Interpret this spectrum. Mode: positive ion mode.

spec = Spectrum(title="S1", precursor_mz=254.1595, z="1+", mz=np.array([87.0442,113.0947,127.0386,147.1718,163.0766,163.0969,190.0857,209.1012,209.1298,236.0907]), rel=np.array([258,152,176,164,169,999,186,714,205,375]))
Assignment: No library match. No confident formula. By mass alone: 163.0969 C7H15O4+. RT 117 s.

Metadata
Source given for the study: environmental samples
MS platform: Q Exactive
Preparation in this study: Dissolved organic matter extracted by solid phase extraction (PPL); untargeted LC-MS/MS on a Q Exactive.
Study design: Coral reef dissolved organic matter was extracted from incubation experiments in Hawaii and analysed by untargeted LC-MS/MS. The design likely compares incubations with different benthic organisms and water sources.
Sample metadata: extract: solid phase extraction PPL; setting: coral reef incubation experiment; material: coral reef dissolved organic matter (PPL extract)
Title: Coral reef DOM - REACTOME Hawaii 2017
